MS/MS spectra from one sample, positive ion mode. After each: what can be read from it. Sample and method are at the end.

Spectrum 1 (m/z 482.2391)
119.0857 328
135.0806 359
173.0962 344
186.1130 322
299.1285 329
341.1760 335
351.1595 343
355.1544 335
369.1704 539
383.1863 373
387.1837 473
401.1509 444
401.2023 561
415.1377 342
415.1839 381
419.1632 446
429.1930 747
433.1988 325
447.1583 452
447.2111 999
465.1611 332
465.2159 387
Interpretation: Composition C24H36NO9+; not identified further. Elutes at 6.4 min.

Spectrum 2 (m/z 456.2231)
189.0914 309 C12H13O2+
255.1383 314
265.1056 695
283.1334 378
301.1438 347
315.1596 421 C19H23O4+
329.1386 343 C19H21O5+
343.1544 593 C20H23O5+
347.1494 317 C19H23O6+
357.1699 316 C21H25O5+ loss of CH9NO4
361.1275 358
361.1654 518 C20H25O6+ loss of C2H9NO3
371.1491 397 C21H23O6+ loss of CH11NO3
375.1803 595 C21H27O6+ loss of CH7NO3
379.1772 326
389.1610 578 C21H25O7+ loss of CH9NO2
393.1463 321
393.1988 363
403.1748 753 C22H27O7+ loss of 2 H2O + NH3
407.1758 429
421.1898 999
439.2050 381
Interpretation: Composition C22H34NO9+; not identified further. Elutes at 6.5 min.

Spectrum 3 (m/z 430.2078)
119.0858 382 C9H11+
205.0865 361 C12H13O3+
215.1074 379 C14H15O2+
229.1227 403 C15H17O2+
247.1334 381 C15H19O3+
257.1179 473
271.1334 392 C17H19O3+
275.1281 465
289.1436 417 C17H21O4+
303.1230 432 C17H19O5+
317.1390 652 C18H21O5+
321.1340 397 C17H21O6+
335.1492 793 C18H23O6+ loss of C2H9NO3
345.1335 388 C19H21O6+ loss of CH11NO3
349.1650 638 C19H25O6+ loss of CH7NO3
353.1605 443 C18H25O7+ loss of C2H7NO2
363.1440 778 C19H23O7+ loss of CH9NO2
367.1755 565 C19H27O7+ loss of CH5NO2
377.1592 691 C20H25O7+ loss of 2 H2O + NH3
381.1554 607 C19H25O8+ loss of CH7NO
395.1690 999
413.1850 374
Interpretation: Likely formula C20H28O9 ([M+NH4]+, ion C20H32NO9+). Elutes at 6.6 min.

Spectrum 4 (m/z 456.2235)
169.1225 467 C10H17O2+
255.1389 310
283.1332 315
297.1490 332 C19H21O3+
301.1439 354
315.1229 288
315.1594 413 C19H23O4+
325.1437 325 C20H21O4+
329.1389 370 C19H21O5+
343.1549 567 C20H23O5+
347.1490 289 C19H23O6+
361.1273 323
361.1653 535 C20H25O6+ loss of C2H9NO3
371.1497 393 C21H23O6+ loss of CH11NO3
375.1806 570 C21H27O6+ loss of CH7NO3
379.1776 356
389.1609 657 C21H25O7+ loss of CH9NO2
393.1964 441
403.1730 614
407.1748 518
421.1888 999
439.2025 405
Interpretation: Likely formula C22H30O9 ([M+NH4]+, ion C22H34NO9+). Elutes at 6.6 min.

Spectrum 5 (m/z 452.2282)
119.0858 224 C9H11+
293.1537 215 C20H21O2+
297.1487 250
311.1643 256 C20H23O3+
325.1809 250 C21H25O3+
339.1594 416 C21H23O4+
343.1543 224 C20H23O5+
353.1750 351 C22H25O4+ loss of CH9NO4
357.1324 246
357.1702 415 C21H25O5+ loss of C2H9NO3
367.1545 218 C22H23O5+ loss of CH11NO3
371.1859 642 C22H27O5+ loss of CH7NO3
375.1835 228
385.1673 304
389.1514 264
389.2018 380
399.1799 615 C23H27O6+ loss of 2 H2O + NH3
403.1810 397
417.1508 312
417.1946 999
435.1585 276
435.2109 612
Interpretation: Likely formula C23H30O8 ([M+NH4]+, ion C23H34NO8+). Elutes at 6.7 min.

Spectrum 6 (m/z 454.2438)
229.1228 322 C15H17O2+
271.1331 330
299.1280 369
313.1438 365
313.1800 336 C20H25O3+
327.1594 376 C20H23O4+
331.1540 330
341.1382 403 C20H21O5+
341.1759 345 C21H25O4+
359.1487 627 C20H23O6+ loss of C3H13NO2
373.1647 517 C21H25O6+ loss of C2H11NO2
373.2021 515 C22H29O5+ loss of CH7NO3
377.1582 373
387.1385 427
387.1883 365 C18H29NO8+•
391.1730 559
401.1578 405
401.1970 632 C23H29O6+ loss of 2 H2O + NH3
405.1499 510
419.1698 999
419.2093 791
437.1751 551
Interpretation: Composition C23H36NO8+; not identified further. Elutes at 6.7 min.

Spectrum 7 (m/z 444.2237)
107.0857 365 C8H11+
215.1078 384 C14H15O2+
229.1231 384 C15H17O2+
257.1173 359
271.1331 440
285.1485 400 C18H21O3+
299.1280 440 C18H19O4+
303.1230 406
303.1595 367 C18H23O4+
313.1440 397 C19H21O4+
317.1386 481 C18H21O5+
331.1544 720 C19H23O5+
335.1495 373 C18H23O6+
349.1279 407 C18H21O7+ loss of C3H13NO2
349.1652 676 C19H25O6+ loss of C2H9NO3
359.1490 545 C20H23O6+ loss of CH11NO3
363.1812 536 C20H27O6+ loss of CH7NO3
367.1790 423
377.1613 769
391.1743 723
395.1758 629
409.1909 999
Interpretation: Likely formula C21H30O9 ([M+NH4]+, ion C21H34NO9+). Elutes at 6.7 min.

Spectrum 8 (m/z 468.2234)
109.0651 316 C7H9O+
119.0858 313 C9H11+
135.0806 315 C9H11O+
241.1231 380 C16H17O2+
267.1384 301
309.1489 355 C20H21O3+
313.1436 392
327.1593 519 C20H23O4+
341.1750 387 C21H25O4+
355.1543 512 C21H23O5+
359.1487 326 C20H23O6+
369.1705 380 C22H25O5+ loss of CH9NO4
373.1652 587 C21H25O6+ loss of C2H9NO3
383.1463 395
387.1786 654
401.1596 474 C22H25O7+ loss of CH9NO2
405.1932 518
415.1703 637
419.1724 472
433.1826 999
433.2294 318
451.2009 574
Interpretation: Likely formula C23H30O9 ([M+NH4]+, ion C23H34NO9+). Elutes at 6.8 min.

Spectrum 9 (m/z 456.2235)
107.0858 311 C8H11+
143.1068 320 C8H15O2+
241.1235 290 C16H17O2+
255.1392 279
283.1331 303
297.1491 279 C19H21O3+
301.1438 353
315.1596 386 C19H23O4+
329.1385 367 C19H21O5+
343.1545 620 C20H23O5+
347.1496 296 C19H23O6+
357.1700 331 C21H25O5+ loss of CH9NO4
361.1650 525 C20H25O6+ loss of C2H9NO3
371.1493 317 C21H23O6+ loss of CH11NO3
375.1803 547 C21H27O6+ loss of CH7NO3
379.1786 346
389.1606 587 C21H25O7+ loss of CH9NO2
393.1946 325
403.1711 602
407.1744 505
421.1881 999
439.2028 353
Interpretation: Likely formula C22H30O9 ([M+NH4]+, ion C22H34NO9+). Elutes at 6.8 min.

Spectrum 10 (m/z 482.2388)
107.0859 394 C8H11+
109.0649 396 C7H9O+
133.1014 386 C10H13+
161.0963 397 C11H13O+
281.1535 411
295.1331 409
309.1485 479
323.1645 525 C21H23O3+
341.1382 374
341.1736 417
351.1587 399 C22H23O4+
355.1554 384 C21H23O5+
355.1885 380
369.1701 612 C22H25O5+
383.1858 514 C23H27O5+ loss of CH9NO4
387.1843 639
397.1651 429 C23H25O6+ loss of CH11NO3
401.1995 728
415.1801 586
429.1905 817 C24H29O7+ loss of 2 H2O + NH3
447.2073 999
465.2211 630
Interpretation: Composition C24H36NO9+; not identified further. Elutes at 6.8 min.

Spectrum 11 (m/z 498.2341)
107.0857 560 C8H11+
109.0650 493 C7H9O+
119.0856 511 C9H11+
123.0807 445 C8H11O+
133.1012 395 C10H13+
135.0810 406 C9H11O+
161.0964 418 C11H13O+
283.1331 398
325.1435 496
339.1593 412 C21H23O4+
357.1705 588 C21H25O5+
367.1527 433
385.1617 654
403.1746 619 C22H27O7+ loss of C2H9NO3
417.1918 651 C23H29O7+ loss of CH7NO3
431.1651 790
435.2076 493
445.1748 689
445.2278 454
449.1818 806 C23H29O9+ loss of CH7NO
463.1938 999
481.2092 412
Interpretation: Likely formula C24H32O10 ([M+NH4]+, ion C24H36NO10+). This scan alone may not settle the call. Elutes at 6.9 min.

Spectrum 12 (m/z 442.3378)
99.0442 67 C5H7O2+
115.0755 100 C6H11O2+
117.0911 999 C6H13O2+
175.1331 422 C9H19O3+
233.1749 133 C12H25O4+
251.1851 67 C12H27O5+
287.1285 62
301.1438 60
315.1230 54
329.1389 88
347.1498 94
361.1650 90
365.1600 69
375.1441 91
379.1760 84
389.1585 74
389.1979 66
393.1532 114
407.1704 173
407.2112 61
425.1800 68
425.3104 123 C21H45O8+ loss of NH3
Interpretation: Tentatively PPG (7), CC(O)COC(C)COC(C)COC(C)COC(C)COC(C)COC(C)CO or a related isomer (C21H44O8, [M+NH4]+). This scan alone may not settle the call. Elutes at 6.9 min.
Possible structures for C21H44O8 [M+NH4]+ (probability): PPG (7), CC(O)COC(C)COC(C)COC(C)COC(C)COC(C)COC(C)CO (0.07); OCCCOCCCOCCCOCCCOCCCOCCCOCCCO (0.03); other (0.90)

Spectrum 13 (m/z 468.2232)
173.0961 329 C12H13O+
295.1330 339
299.1279 303
309.1488 343 C20H21O3+
313.1436 284
327.1594 405 C20H23O4+
341.1384 294 C20H21O5+
341.1757 341 C21H25O4+
355.1540 515 C21H23O5+
355.1918 312 C22H27O4+
359.1484 312 C20H23O6+
369.1702 316 C22H25O5+ loss of CH9NO4
373.1652 608 C21H25O6+ loss of C2H9NO3
383.1471 321
387.1807 573 C22H27O6+ loss of CH7NO3
401.1590 562 C22H25O7+ loss of CH9NO2
405.1931 472
415.1671 578
415.2155 348
419.1717 521 C22H27O8+ loss of CH7NO
433.1833 999
451.1975 635 C23H31O9+ loss of NH3
Interpretation: Likely formula C23H30O9 ([M+NH4]+, ion C23H34NO9+). Elutes at 6.9 min.

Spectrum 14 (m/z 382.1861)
157.1013 234 C12H13+
217.1230 224 C14H17O2+
241.1227 274 C16H17O2+
245.1176 270 C15H17O3+
259.1331 274 C16H19O3+
273.1487 263 C17H21O3+
283.1697 235
287.1279 401 C17H19O4+ loss of C2H9NO3
287.1641 328 C18H23O3+ loss of CH5NO4
301.1436 358 C18H21O4+ loss of CH7NO3
301.1801 475
305.1386 294 C17H21O5+ loss of C2H7NO2
315.1230 268 C18H19O5+ loss of CH9NO2
319.1542 524 C18H23O5+ loss of CH5NO2
319.1903 304
329.1382 266 C19H21O5+ loss of 2 H2O + NH3
329.1753 681
333.1334 440 C18H21O6+ loss of CH7NO
347.1485 759 C19H23O6+ loss of H2O + NH3
347.1861 999
365.1594 875 C19H25O7+ loss of NH3
365.1972 520
Interpretation: Likely formula C19H24O7 ([M+NH4]+, ion C19H28NO7+). Elutes at 7.0 min.

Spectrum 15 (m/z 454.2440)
135.0806 389 C9H11O+
299.1282 448
313.1438 550
327.1593 435 C20H23O4+
331.1544 388
341.1381 457 C20H21O5+
341.1754 643 C21H25O4+
355.1913 409 C22H27O4+ loss of CH9NO4
359.1487 582 C20H23O6+ loss of C3H13NO2
359.1861 482 C21H27O5+ loss of C2H9NO3
369.1702 408 C22H25O5+ loss of CH11NO3
373.1645 532 C21H25O6+ loss of C2H11NO2
373.2019 677 C22H29O5+ loss of CH7NO3
387.1428 471
387.1812 645 C22H27O6+ loss of CH9NO2
391.1728 659
401.1988 746
405.1479 617
419.1694 999
419.2087 923
437.1709 436
437.2207 415
Interpretation: Likely formula C23H32O8 ([M+NH4]+, ion C23H36NO8+). Elutes at 7.0 min.

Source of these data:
Source given for the study: Ocean Environmental Samples
Acquired on: Q Exactive
This injection: method: Q Exactive
Data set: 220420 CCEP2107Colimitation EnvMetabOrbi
Keywords: Ocean
